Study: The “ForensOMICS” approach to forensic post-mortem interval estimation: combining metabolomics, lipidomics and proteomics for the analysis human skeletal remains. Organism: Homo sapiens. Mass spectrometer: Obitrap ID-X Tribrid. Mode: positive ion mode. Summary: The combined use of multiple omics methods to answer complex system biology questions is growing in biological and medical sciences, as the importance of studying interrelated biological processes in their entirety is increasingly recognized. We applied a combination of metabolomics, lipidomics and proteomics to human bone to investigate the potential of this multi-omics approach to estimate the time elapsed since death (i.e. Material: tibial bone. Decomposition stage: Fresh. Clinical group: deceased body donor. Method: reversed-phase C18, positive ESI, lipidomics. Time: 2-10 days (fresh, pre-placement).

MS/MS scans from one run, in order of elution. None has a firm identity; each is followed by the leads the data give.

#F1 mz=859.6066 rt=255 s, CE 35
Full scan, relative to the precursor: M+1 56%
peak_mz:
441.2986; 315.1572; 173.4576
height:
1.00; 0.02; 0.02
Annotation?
Ion formula C52H84NaO8+; adduct and structure open. Likely class: Benzene and substituted derivatives.

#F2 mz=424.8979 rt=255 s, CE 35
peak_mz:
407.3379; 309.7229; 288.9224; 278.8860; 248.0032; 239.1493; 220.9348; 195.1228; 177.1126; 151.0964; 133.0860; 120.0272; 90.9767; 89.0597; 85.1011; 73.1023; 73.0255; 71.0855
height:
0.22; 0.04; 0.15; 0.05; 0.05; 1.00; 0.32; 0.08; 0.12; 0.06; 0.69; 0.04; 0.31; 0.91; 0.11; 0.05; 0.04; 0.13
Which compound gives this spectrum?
By mass alone: 89.0597 C4H9O2+, 85.1011 C6H13+, 71.0855 C5H11+. Commonly read as 89.0597 (polyethylene glycol unit), though other structures fit. The spectrum may be mixed.

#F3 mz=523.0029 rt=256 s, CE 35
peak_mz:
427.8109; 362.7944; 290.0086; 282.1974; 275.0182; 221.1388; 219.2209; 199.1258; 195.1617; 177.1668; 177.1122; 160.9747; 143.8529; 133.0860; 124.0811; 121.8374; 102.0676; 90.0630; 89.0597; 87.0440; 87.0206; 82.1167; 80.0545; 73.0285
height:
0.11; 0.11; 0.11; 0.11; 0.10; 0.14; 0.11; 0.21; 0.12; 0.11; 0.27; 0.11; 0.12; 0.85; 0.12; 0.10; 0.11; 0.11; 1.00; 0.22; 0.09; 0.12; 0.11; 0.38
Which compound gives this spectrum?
By mass alone: 89.0597 C4H9O2+, 87.0440 C4H7O2+, 73.0285 C3H5O2+. Commonly read as 89.0597 (polyethylene glycol unit), though other structures fit.

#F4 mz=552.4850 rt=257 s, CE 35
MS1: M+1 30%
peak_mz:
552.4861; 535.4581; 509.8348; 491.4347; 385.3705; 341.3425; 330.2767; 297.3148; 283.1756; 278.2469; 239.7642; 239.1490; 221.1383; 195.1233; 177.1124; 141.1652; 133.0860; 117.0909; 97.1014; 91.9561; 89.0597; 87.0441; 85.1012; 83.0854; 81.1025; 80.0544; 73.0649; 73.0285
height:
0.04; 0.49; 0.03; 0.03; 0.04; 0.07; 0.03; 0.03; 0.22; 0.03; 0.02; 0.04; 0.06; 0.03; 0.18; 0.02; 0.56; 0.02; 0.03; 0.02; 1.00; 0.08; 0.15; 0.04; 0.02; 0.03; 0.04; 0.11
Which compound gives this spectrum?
Tentatively CCCCCCCCCCCCCCCCCCOCCOCCOCCOCCOCCOCCO or a related isomer (C30H62O7, [M+NH4]+). Likely class: Organooxygen compounds.
Structure candidates for C30H62O7 [M+NH4]+, most likely first: 69% CCCCCCCCCCCCCCCCCCOCCOCCOCCOCCOCCOCCO; 31% none of these
Annotated peaks: 73.0285 C3H5O2+; 85.1012 C6H13+; 87.0441 C4H7O2+; 239.1490 C10H23O6+; 283.1756 C12H27O7+; 535.4581 C30H63O7+ loss of NH3; 552.4861 C30H66NO7+ (precursor)

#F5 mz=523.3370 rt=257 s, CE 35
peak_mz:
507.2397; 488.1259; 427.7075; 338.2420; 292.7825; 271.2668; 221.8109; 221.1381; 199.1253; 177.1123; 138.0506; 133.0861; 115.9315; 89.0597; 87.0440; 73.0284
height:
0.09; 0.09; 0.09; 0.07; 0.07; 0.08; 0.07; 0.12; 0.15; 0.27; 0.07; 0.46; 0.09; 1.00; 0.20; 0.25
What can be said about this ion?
By mass alone: 89.0597 C4H9O2+, 87.0440 C4H7O2+, 73.0284 C3H5O2+. Commonly read as 89.0597 (polyethylene glycol unit), though other structures fit. The spectrum may be mixed.

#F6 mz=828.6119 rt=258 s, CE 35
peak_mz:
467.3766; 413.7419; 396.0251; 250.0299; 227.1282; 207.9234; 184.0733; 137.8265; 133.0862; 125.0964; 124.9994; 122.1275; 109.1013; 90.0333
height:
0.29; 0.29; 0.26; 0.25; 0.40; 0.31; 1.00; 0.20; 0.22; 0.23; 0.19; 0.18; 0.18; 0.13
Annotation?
Probably PC 38:3;O, C46H86NO9P, as [M+H]+.
Annotated peaks: 90.0333 C6H4N+; 109.1013 C8H13+; 124.9994 C2H6O4P+; 125.0964 C8H13O+; 184.0733 C5H15NO4P+; 227.1282 C12H19O4+

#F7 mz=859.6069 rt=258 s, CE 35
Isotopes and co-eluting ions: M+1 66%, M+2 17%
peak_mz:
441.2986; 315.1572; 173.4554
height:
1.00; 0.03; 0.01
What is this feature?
Ion formula C52H84NaO8+; adduct and structure open. Likely class: Benzene and substituted derivatives.

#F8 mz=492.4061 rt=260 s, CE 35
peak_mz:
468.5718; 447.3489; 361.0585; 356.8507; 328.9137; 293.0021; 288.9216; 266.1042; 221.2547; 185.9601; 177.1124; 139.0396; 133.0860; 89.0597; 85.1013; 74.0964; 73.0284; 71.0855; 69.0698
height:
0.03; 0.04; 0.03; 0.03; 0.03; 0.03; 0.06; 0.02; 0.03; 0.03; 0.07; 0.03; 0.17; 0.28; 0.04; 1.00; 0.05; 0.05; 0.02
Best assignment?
Tentative composition C30H54NO4+. This spectrum alone may not be enough to confirm it. The spectrum may be mixed.
Annotated peaks: 71.0855 C5H11+; 73.0284 C3H5O2+; 85.1013 C6H13+; 447.3489 C28H47O4+ loss of C2H7N

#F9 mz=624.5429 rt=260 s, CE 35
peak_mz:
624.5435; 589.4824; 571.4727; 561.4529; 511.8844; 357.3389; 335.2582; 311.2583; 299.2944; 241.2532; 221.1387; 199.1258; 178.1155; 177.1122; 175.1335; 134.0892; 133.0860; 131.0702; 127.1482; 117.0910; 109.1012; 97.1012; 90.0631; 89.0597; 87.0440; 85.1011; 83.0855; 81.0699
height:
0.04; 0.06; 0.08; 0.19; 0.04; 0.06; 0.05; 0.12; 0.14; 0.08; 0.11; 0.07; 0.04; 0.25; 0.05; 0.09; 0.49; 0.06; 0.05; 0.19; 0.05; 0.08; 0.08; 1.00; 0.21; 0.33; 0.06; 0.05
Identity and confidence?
Likely formula C34H70O8 ([M+NH4]+, ion C34H74NO8+). Likely class: Organooxygen compounds. The spectrum may be mixed.
Annotated peaks: 81.0699 C6H9+; 83.0855 C6H11+; 85.1011 C6H13+; 87.0440 C4H7O2+; 97.1012 C7H13+; 109.1012 C8H13+; 117.0910 C6H13O2+; 127.1482 C9H19+; 131.0702 C6H11O3+; 175.1335 C9H19O3+; 241.2532 C16H33O+; 299.2944 C19H39O2+; 311.2583 C19H35O3+; 335.2582 C21H35O3+; 624.5435 C34H74NO8+ (precursor)

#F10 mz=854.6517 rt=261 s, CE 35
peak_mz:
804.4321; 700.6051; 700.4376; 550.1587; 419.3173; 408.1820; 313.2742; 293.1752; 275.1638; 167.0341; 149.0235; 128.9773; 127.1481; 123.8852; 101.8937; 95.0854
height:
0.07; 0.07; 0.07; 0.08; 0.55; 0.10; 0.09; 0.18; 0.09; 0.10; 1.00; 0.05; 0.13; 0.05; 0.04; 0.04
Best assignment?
Likely formula C26H42O4 ([2M+NH4]+, ion C52H88NO8+). Likely class: Benzene and substituted derivatives. Another ion of the same compound would help confirm this.
Annotated peaks: 95.0854 C7H11+; 127.1481 C9H19+; 149.0235 C8H5O3+; 167.0341 C8H7O4+; 275.1638 C17H23O3+; 293.1752 C17H25O4+; 313.2742 C19H37O3+; 408.1820 C24H26NO5+; 419.3173 C26H43O4+; 700.6051 C48H78NO2+ loss of C4H10O6

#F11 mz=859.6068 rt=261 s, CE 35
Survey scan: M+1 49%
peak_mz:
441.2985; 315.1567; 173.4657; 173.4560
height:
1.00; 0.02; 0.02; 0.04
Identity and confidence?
Ion formula C52H84NaO8+; adduct and structure open. Likely class: Benzene and substituted derivatives.

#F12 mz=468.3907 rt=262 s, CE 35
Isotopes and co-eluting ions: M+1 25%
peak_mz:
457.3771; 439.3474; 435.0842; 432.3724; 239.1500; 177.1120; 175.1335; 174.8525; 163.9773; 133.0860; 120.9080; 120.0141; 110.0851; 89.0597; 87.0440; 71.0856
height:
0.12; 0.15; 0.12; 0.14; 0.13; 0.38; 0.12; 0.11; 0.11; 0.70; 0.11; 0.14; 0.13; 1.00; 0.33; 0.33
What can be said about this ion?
Tentative composition C24H54NO7+. A better scan would help confirm this.
Structure candidates for C24H50O7 [M+NH4]+, most likely first: 16% Hexaethylene glycol monododecyl ether, CCCCCCCCCCCCOCCOCCOCCOCCOCCOCCO; 84% none of these
Annotated peaks: 71.0856 C5H11+; 87.0440 C4H7O2+; 175.1335 C9H19O3+; 239.1500 C10H23O6+

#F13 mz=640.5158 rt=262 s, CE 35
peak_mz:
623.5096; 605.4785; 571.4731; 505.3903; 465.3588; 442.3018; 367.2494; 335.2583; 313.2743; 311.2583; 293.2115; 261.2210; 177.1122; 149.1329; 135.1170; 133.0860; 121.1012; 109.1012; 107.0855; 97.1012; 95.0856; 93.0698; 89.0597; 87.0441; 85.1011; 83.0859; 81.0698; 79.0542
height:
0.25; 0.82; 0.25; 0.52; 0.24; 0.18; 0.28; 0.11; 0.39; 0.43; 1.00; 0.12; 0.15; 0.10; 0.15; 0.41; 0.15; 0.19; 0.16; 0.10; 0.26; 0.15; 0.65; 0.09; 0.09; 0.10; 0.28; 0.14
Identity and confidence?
Tentative composition C37H70NO7+. The spectrum may be mixed.
Annotated peaks: 79.0542 C6H7+; 81.0698 C6H9+; 83.0859 C6H11+; 85.1011 C6H13+; 87.0441 C4H7O2+; 93.0698 C7H9+; 95.0856 C7H11+; 97.1012 C7H13+; 107.0855 C8H11+; 109.1012 C8H13+; 121.1012 C9H13+; 135.1170 C10H15+; 149.1329 C11H17+; 261.2210 C18H29O+; 293.2115 C18H29O3+; 311.2583 C19H35O3+; 313.2743 C19H37O3+; 335.2583 C21H35O3+; 367.2494 C21H35O5+; 465.3588 C28H49O5+ loss of C9H21NO2; 605.4785 C37H65O6+ loss of H2O + NH3; 623.5096 C37H69NO6+•

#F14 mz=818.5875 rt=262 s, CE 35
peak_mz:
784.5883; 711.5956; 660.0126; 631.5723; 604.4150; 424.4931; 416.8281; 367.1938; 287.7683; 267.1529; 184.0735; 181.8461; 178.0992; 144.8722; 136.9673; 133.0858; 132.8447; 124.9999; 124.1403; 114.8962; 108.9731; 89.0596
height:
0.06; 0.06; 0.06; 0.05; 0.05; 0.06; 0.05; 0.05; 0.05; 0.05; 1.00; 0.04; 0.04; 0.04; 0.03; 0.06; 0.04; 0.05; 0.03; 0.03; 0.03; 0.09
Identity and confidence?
By mass alone: 89.0596 C4H9O2+.

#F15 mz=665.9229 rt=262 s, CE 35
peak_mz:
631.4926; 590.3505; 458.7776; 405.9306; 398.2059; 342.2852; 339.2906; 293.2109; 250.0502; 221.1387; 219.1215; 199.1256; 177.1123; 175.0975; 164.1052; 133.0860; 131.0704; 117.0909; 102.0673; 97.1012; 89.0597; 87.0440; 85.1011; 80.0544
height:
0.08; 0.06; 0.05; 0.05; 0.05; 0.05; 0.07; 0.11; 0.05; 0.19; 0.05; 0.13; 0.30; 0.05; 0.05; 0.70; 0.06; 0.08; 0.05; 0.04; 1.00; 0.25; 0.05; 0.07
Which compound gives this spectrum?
By mass alone: 131.0704 C6H11O3+, 117.0909 C6H13O2+, 89.0597 C4H9O2+, 87.0440 C4H7O2+. Commonly read as 89.0597 (polyethylene glycol unit), though other structures fit. The spectrum may be mixed.

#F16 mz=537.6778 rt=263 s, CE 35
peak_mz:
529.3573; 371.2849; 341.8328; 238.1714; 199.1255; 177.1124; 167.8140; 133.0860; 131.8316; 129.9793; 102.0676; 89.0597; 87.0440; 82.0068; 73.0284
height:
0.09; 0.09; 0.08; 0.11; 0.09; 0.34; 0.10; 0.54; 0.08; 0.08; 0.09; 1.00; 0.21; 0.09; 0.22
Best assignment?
By mass alone: 89.0597 C4H9O2+, 87.0440 C4H7O2+, 73.0284 C3H5O2+. Commonly read as 89.0597 (polyethylene glycol unit), though other structures fit.

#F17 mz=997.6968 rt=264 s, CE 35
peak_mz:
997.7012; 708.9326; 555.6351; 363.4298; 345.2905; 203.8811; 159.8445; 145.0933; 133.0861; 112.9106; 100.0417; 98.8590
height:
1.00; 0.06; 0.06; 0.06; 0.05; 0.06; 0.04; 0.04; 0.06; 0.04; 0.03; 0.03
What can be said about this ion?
Tentative composition C57H98NaO12+. Another ion of the same compound would help confirm this.

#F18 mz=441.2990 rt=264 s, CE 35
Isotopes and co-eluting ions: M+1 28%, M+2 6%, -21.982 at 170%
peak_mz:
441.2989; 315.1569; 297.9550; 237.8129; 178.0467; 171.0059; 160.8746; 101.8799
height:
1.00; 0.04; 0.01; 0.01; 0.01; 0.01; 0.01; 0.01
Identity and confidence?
Likely formula C26H42O4 ([M+Na]+, ion C26H42NaO4+). Likely class: Benzene and substituted derivatives.
Structure candidates for C26H42O4 [M+Na]+, most likely first: 48% Diisononyl phthalate, CC(C)CCCCCCOC(=O)c1ccccc1C(=O)OCCCCCCC(C)C; 6% Bis(3,5,5-trimethylhexyl) phthalate, CC(CCOC(=O)c1ccccc1C(=O)OCCC(C)CC(C)(C)C)CC(C)(C)C; 4% bis(2-ethylheptyl) benzene-1,2-dicarboxylate, CCCCCC(CC)COC(=O)c1ccccc1C(=O)OCC(CC)CCCCC; 42% none of these
Annotated peaks: 315.1569 C17H24NaO4+ loss of C9H18; 441.2989 C26H42NaO4+ (precursor)

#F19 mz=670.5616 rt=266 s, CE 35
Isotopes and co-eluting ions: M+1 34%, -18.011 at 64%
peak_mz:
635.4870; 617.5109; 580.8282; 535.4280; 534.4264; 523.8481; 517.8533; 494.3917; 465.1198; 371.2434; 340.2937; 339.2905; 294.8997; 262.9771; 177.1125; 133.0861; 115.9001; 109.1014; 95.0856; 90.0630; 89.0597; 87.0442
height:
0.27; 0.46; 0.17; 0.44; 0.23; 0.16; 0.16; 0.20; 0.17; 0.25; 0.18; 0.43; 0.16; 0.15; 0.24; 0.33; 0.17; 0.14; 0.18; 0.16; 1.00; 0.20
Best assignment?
Tentative composition C39H76NO7+.
